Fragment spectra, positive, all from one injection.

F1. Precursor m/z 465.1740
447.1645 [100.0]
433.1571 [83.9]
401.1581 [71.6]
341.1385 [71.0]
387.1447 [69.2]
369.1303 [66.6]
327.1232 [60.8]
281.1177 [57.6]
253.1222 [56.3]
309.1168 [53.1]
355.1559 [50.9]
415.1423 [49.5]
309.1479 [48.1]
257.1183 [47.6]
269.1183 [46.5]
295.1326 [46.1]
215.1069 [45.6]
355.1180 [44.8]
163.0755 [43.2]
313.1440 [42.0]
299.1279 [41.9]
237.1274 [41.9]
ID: Ion formula probably C23H29O10+. A better scan would help confirm this. Confidence 0.83. RT = 333 s.
Assigned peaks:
- 447.1645: C23H27O9+ loss of H2O
- 387.1447: C21H23O7+ loss of C2H6O3
- 355.1180: C20H19O6+
- 341.1385: C20H21O5+
- 327.1232: C19H19O5+
- 313.1440: C19H21O4+
- 309.1479: C20H21O3+
- 299.1279: C18H19O4+
- 295.1326: C19H19O3+
- 281.1177: C18H17O3+
- 253.1222: C17H17O2+
- 237.1274: C17H17O+
- 215.1069: C14H15O2+
- 163.0755: C10H11O2+

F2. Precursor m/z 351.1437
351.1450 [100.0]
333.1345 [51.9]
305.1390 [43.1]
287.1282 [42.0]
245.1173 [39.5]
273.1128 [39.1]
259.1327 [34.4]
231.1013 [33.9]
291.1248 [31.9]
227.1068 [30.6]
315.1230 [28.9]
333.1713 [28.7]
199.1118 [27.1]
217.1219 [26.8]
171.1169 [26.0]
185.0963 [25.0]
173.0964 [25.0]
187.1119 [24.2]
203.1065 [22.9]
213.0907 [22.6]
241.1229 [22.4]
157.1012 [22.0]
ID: Likely formula C18H22O7 ([M+H]+, ion C18H23O7+). Confidence 0.95. RT = 322 s.
Assigned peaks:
- 351.1450: C18H23O7+ precursor
- 315.1230: C18H19O5+ loss of 2 H2O
- 305.1390: C17H21O5+ loss of CH2O2
- 287.1282: C17H19O4+ loss of CH2O2 + H2O
- 273.1128: C16H17O4+ loss of C2H6O3
- 259.1327: C16H19O3+ loss of C2H4O4
- 245.1173: C15H17O3+
- 241.1229: C16H17O2+
- 231.1013: C14H15O3+
- 227.1068: C15H15O2+
- 217.1219: C14H17O2+
- 213.0907: C14H13O2+
- 203.1065: C13H15O2+
- 199.1118: C14H15O+
- 187.1119: C13H15O+
- 185.0963: C13H13O+
- 173.0964: C12H13O+
- 171.1169: C13H15+
- 157.1012: C12H13+

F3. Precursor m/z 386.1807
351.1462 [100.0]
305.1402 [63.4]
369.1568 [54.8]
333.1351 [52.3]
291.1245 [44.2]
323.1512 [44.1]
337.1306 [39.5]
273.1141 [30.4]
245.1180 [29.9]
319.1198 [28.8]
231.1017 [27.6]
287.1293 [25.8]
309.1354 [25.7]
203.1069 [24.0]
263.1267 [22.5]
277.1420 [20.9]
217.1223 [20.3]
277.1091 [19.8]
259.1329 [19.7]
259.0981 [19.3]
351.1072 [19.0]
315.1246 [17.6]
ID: Composition C18H28NO8+; not identified further. A better scan would help confirm this. RT = 322 s

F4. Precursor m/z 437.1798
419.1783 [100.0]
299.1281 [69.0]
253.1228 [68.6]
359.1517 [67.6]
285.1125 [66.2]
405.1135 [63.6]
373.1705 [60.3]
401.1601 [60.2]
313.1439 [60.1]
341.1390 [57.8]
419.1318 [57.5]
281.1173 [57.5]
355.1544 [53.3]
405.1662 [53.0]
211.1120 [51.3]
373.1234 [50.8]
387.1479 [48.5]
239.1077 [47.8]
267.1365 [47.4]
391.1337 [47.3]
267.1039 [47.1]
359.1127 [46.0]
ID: Composition C22H29O9+; not identified further. A better scan would help confirm this. Confidence 0.95. RT = 323 s.
Assigned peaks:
- 401.1601: C22H25O7+ loss of 2 H2O
- 359.1127: C19H19O7+ loss of C3H10O2
- 355.1544: C21H23O5+ loss of CH6O4
- 341.1390: C20H21O5+ loss of C2H8O4
- 313.1439: C19H21O4+
- 299.1281: C18H19O4+
- 285.1125: C17H17O4+
- 253.1228: C17H17O2+
- 211.1120: C15H15O+

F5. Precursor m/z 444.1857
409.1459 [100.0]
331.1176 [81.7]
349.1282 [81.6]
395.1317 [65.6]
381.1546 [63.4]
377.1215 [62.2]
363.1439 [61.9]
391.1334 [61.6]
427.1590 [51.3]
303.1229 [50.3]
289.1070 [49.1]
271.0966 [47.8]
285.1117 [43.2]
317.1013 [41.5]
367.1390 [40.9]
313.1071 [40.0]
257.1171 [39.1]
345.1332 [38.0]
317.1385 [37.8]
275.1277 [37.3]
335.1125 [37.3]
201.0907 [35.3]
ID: Likely formula C20H26O10 ([M+NH4]+, ion C20H30NO10+). Confidence 0.97. RT = 331 s.
Assigned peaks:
- 427.1590: C20H27O10+ loss of NH3
- 381.1546: C19H25O8+ loss of CH5NO2
- 367.1390: C18H23O8+ loss of C2H7NO2
- 363.1439: C19H23O7+ loss of CH7NO3
- 349.1282: C18H21O7+ loss of C2H9NO3
- 345.1332: C19H21O6+ loss of CH9NO4
- 335.1125: C17H19O7+
- 331.1176: C18H19O6+
- 317.1385: C18H21O5+
- 317.1013: C17H17O6+
- 313.1071: C18H17O5+
- 303.1229: C17H19O5+
- 285.1117: C17H17O4+
- 275.1277: C16H19O4+
- 201.0907: C13H13O2+

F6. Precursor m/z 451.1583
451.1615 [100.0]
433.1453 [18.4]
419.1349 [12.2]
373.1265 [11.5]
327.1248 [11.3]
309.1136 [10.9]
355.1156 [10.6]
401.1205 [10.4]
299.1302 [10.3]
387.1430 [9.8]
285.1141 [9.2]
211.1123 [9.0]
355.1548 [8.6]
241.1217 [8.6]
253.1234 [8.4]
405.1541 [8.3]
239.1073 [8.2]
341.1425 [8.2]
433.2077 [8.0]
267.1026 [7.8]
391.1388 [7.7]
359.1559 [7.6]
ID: Reads as metal adduct ion. Confidence 0.66. RT = 313 s

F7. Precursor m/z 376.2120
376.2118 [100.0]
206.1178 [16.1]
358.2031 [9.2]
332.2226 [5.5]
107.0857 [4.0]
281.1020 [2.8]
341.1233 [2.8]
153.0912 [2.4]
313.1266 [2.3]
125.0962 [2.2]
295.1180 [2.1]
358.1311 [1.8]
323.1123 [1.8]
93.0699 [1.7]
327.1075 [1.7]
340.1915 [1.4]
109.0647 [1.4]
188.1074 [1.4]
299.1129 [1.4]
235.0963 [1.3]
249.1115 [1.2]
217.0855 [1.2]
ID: Likely formula C21H29NO5 ([M+H]+, ion C21H30NO5+). Confidence 0.75. RT = 303 s.
Assigned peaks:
- 376.2118: C21H30NO5+ precursor
- 340.1915: C21H26NO3+ loss of 2 H2O
- 332.2226: C20H30NO3+ loss of CO2
- 249.1115: C14H17O4+
- 235.0963: C13H15O4+
- 217.0855: C13H13O3+
- 206.1178: C12H16NO2+
- 188.1074: C12H14NO+
- 153.0912: C9H13O2+
- 125.0962: C8H13O+
- 109.0647: C7H9O+
- 107.0857: C8H11+
- 93.0699: C7H9+

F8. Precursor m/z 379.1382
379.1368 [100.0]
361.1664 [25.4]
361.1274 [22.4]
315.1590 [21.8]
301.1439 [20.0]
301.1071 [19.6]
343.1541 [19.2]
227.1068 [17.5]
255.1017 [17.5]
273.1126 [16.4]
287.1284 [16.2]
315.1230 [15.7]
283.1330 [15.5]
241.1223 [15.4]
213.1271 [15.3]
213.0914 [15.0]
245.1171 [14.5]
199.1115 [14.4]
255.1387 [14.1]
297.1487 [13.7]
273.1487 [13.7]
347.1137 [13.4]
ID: Ion formula probably C19H23O8+. Confidence 0.81. RT = 339 s.
Assigned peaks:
- 379.1368: C19H23O8+ precursor
- 361.1274: C19H21O7+ loss of H2O
- 315.1230: C18H19O5+ loss of CH2O2 + H2O
- 301.1439: C18H21O4+ loss of CH2O4
- 301.1071: C17H17O5+ loss of C2H6O3
- 287.1284: C17H19O4+ loss of C2H4O4
- 283.1330: C18H19O3+ loss of CH4O5
- 273.1487: C17H21O3+
- 273.1126: C16H17O4+
- 255.1387: C17H19O2+
- 255.1017: C16H15O3+
- 245.1171: C15H17O3+
- 241.1223: C16H17O2+
- 227.1068: C15H15O2+
- 213.1271: C15H17O+
- 213.0914: C14H13O2+
- 199.1115: C14H15O+

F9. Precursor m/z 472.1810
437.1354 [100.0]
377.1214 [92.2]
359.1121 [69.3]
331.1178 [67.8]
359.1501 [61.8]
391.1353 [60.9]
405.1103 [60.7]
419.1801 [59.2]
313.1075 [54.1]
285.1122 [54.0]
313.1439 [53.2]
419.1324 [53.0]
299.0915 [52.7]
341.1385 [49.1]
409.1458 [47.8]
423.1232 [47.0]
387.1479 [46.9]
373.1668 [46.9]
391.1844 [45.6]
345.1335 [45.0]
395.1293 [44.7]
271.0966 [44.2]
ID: Likely formula C21H26O11 ([M+NH4]+, ion C21H30NO11+). RT = 314 s

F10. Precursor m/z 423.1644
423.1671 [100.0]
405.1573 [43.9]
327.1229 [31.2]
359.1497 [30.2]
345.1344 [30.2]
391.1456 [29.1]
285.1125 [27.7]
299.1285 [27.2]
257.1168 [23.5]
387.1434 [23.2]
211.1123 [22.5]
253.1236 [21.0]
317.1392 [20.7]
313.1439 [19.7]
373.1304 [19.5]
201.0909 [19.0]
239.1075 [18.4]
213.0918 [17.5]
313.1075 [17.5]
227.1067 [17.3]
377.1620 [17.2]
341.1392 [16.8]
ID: Likely formula C21H26O9 ([M+H]+, ion C21H27O9+). Confidence 0.88. RT = 309 s.
Assigned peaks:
- 423.1671: C21H27O9+ precursor
- 387.1434: C21H23O7+ loss of 2 H2O
- 359.1497: C20H23O6+ loss of CH2O2 + H2O
- 341.1392: C20H21O5+ loss of CH6O4
- 327.1229: C19H19O5+ loss of C2H8O4
- 317.1392: C18H21O5+
- 313.1439: C19H21O4+
- 313.1075: C18H17O5+
- 299.1285: C18H19O4+
- 285.1125: C17H17O4+
- 257.1168: C16H17O3+
- 239.1075: C16H15O2+
- 227.1067: C15H15O2+
- 213.0918: C14H13O2+
- 211.1123: C15H15O+
- 201.0909: C13H13O2+

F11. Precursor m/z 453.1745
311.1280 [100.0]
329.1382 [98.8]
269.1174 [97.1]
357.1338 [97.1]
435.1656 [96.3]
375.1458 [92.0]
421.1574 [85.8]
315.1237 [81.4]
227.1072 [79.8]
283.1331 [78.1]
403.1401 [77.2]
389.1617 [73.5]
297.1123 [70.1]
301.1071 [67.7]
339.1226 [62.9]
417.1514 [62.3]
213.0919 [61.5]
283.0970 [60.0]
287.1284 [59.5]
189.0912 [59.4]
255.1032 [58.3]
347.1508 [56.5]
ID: Likely formula C22H28O10 ([M+H]+, ion C22H29O10+). Confidence 0.83. RT = 333 s.
Assigned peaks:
- 435.1656: C22H27O9+ loss of H2O
- 357.1338: C20H21O6+ loss of C2H8O4
- 339.1226: C20H19O5+
- 329.1382: C19H21O5+
- 311.1280: C19H19O4+
- 301.1071: C17H17O5+
- 287.1284: C17H19O4+
- 283.1331: C18H19O3+
- 269.1174: C17H17O3+
- 227.1072: C15H15O2+
- 213.0919: C14H13O2+
- 189.0912: C12H13O2+

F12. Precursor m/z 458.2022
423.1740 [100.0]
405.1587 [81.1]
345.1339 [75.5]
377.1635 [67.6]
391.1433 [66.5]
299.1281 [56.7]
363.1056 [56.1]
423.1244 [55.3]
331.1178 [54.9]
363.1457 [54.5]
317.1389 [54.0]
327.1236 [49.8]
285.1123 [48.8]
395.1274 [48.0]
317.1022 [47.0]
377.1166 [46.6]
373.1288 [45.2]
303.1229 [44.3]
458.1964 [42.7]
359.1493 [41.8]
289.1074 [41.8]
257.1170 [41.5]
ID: Composition C21H32NO10+; not identified further. A better scan would help confirm this. RT = 303 s

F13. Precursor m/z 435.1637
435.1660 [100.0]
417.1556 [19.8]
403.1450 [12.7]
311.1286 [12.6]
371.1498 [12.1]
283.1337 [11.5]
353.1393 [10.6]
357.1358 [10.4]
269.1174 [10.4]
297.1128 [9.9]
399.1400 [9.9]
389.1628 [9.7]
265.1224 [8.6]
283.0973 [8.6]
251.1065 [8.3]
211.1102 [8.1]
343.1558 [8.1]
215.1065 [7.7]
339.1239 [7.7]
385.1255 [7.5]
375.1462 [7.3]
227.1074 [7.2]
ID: Likely formula C22H26O9 ([M+H]+, ion C22H27O9+). A better scan would help confirm this. Confidence 0.76. RT = 309 s.
Assigned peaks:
- 435.1660: C22H27O9+ precursor
- 417.1556: C22H25O8+ loss of H2O
- 371.1498: C21H23O6+ loss of CH2O2 + H2O
- 353.1393: C21H21O5+ loss of CH6O4
- 311.1286: C19H19O4+
- 297.1128: C18H17O4+
- 283.1337: C18H19O3+
- 283.0973: C17H15O4+
- 269.1174: C17H17O3+
- 265.1224: C18H17O2+
- 251.1065: C17H15O2+
- 227.1074: C15H15O2+
- 215.1065: C14H15O2+

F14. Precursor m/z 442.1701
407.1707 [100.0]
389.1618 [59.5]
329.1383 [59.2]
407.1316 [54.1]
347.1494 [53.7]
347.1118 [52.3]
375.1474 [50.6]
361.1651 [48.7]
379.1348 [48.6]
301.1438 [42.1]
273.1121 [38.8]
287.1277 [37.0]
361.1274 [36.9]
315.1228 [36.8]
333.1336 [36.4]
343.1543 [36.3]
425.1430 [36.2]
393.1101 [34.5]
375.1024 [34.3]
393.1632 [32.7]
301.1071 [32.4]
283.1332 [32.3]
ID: Likely formula C20H24O10 ([M+NH4]+, ion C20H28NO10+). Confidence 0.95. RT = 333 s.
Assigned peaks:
- 425.1430: C20H25O10+ loss of NH3
- 361.1274: C19H21O7+ loss of CH7NO3
- 347.1494: C19H23O6+ loss of CH5NO4
- 347.1118: C18H19O7+ loss of C2H9NO3
- 333.1336: C18H21O6+
- 329.1383: C19H21O5+
- 315.1228: C18H19O5+
- 301.1438: C18H21O4+
- 301.1071: C17H17O5+
- 287.1277: C17H19O4+
- 283.1332: C18H19O3+
- 273.1121: C16H17O4+

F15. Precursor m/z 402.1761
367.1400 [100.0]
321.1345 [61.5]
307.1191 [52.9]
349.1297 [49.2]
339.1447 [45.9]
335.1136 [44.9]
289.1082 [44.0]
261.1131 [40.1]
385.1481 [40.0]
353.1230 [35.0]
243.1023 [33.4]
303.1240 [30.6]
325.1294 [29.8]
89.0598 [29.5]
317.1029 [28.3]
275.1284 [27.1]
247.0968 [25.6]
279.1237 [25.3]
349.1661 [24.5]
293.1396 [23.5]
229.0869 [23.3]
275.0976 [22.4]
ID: Likely formula C18H24O9 ([M+NH4]+, ion C18H28NO9+). RT = 307 s

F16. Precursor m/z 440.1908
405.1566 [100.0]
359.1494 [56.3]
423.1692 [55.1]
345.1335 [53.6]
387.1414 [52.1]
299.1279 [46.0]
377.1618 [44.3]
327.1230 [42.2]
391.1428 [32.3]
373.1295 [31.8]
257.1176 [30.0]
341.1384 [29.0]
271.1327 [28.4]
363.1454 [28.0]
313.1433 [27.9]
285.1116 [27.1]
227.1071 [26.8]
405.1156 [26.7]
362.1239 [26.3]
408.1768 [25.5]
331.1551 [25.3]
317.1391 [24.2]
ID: Composition C21H30NO9+; not identified further. Confidence 0.99. RT = 318 s.
Assigned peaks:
- 362.1239: C18H20NO7+ loss of C3H10O2
- 359.1494: C20H23O6+ loss of CH7NO3
- 345.1335: C19H21O6+ loss of C2H9NO3
- 341.1384: C20H21O5+ loss of CH9NO4
- 327.1230: C19H19O5+
- 317.1391: C18H21O5+
- 313.1433: C19H21O4+
- 299.1279: C18H19O4+
- 271.1327: C17H19O3+
- 257.1176: C16H17O3+
- 227.1071: C15H15O2+

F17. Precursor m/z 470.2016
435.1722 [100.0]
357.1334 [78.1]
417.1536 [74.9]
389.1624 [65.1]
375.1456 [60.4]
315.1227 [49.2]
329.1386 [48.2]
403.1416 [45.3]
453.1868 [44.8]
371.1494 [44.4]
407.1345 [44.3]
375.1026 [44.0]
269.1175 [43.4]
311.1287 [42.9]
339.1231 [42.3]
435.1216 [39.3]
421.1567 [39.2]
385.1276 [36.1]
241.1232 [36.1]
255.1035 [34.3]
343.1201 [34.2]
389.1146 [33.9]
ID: Composition C22H32NO10+; not identified further. A better scan would help confirm this. RT = 310 s

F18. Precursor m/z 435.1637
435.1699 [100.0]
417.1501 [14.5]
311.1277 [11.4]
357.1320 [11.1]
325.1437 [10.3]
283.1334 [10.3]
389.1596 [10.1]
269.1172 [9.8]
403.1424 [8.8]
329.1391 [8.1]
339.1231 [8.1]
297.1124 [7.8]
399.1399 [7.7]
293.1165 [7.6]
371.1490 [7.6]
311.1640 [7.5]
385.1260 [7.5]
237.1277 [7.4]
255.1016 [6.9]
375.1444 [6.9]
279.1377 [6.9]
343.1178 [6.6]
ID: Reads as metal adduct ion. Confidence 0.58. RT = 342 s

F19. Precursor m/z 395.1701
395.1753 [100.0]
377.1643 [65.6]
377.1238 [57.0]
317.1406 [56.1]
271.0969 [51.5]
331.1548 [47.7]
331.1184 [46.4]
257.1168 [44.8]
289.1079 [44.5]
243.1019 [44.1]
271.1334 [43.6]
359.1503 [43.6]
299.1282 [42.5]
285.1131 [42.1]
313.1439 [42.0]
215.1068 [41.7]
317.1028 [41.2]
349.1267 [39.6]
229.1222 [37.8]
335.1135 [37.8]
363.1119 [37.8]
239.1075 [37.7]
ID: Likely formula C20H26O8 ([M+H]+, ion C20H27O8+). Confidence 0.93. RT = 294 s.
Assigned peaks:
- 335.1135: C17H19O7+ loss of C3H8O
- 331.1548: C19H23O5+ loss of CH2O2 + H2O
- 331.1184: C18H19O6+ loss of C2H8O2
- 317.1028: C17H17O6+ loss of C3H10O2
- 313.1439: C19H21O4+ loss of CH6O4
- 299.1282: C18H19O4+ loss of C2H8O4
- 289.1079: C16H17O5+
- 285.1131: C17H17O4+
- 271.1334: C17H19O3+
- 257.1168: C16H17O3+
- 243.1019: C15H15O3+
- 229.1222: C15H17O2+
- 215.1068: C14H15O2+

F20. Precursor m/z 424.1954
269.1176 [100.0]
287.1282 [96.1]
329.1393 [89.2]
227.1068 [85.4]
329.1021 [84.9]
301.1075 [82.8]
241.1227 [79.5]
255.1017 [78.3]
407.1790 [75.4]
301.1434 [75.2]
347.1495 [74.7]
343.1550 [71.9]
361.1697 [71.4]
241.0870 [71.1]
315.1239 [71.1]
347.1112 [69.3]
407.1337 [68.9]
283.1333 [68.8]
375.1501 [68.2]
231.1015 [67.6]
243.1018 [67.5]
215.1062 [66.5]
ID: Likely calcium adduct ion: CaC15H37O9Na+. Confidence 0.52. RT = 323 s

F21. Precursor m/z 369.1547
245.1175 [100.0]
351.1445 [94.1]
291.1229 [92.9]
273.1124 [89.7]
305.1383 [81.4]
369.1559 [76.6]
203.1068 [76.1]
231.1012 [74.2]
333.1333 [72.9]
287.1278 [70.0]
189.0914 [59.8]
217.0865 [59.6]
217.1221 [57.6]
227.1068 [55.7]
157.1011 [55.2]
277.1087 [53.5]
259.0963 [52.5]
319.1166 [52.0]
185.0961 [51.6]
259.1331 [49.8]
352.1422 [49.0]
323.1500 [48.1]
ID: Likely formula C18H24O8 ([M+H]+, ion C18H25O8+). Confidence 0.89. RT = 309 s.
Assigned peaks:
- 369.1559: C18H25O8+ precursor
- 351.1445: C18H23O7+ loss of H2O
- 333.1333: C18H21O6+ loss of 2 H2O
- 305.1383: C17H21O5+ loss of CH2O2 + H2O
- 291.1229: C16H19O5+ loss of C2H6O3
- 287.1278: C17H19O4+ loss of CH6O4
- 273.1124: C16H17O4+ loss of C2H8O4
- 259.1331: C16H19O3+
- 259.0963: C15H15O4+
- 245.1175: C15H17O3+
- 231.1012: C14H15O3+
- 227.1068: C15H15O2+
- 217.1221: C14H17O2+
- 217.0865: C13H13O3+
- 203.1068: C13H15O2+
- 189.0914: C12H13O2+
- 185.0961: C13H13O+
- 157.1011: C12H13+

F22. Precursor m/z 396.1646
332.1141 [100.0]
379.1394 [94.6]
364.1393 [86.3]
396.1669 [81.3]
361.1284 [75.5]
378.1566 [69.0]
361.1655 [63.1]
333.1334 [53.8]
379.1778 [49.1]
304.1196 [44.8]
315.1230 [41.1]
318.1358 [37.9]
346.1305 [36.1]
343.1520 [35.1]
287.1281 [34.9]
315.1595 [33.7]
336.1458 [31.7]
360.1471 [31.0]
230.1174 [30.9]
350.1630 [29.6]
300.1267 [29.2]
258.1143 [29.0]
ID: Ion formula probably C19H26NO8+. RT = 296 s

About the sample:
Source given for the study: environmental samples
Mass spectrometer: Q Exactive
Preparation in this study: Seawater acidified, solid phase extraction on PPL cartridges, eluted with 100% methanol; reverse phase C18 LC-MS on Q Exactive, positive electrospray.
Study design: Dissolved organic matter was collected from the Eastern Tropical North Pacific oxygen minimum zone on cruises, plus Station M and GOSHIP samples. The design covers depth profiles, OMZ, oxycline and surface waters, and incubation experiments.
Extract: solid phase extraction (PPL), methanol
Method: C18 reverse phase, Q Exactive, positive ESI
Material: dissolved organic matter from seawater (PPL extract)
Title: Lab ETNP 2017 and 2018
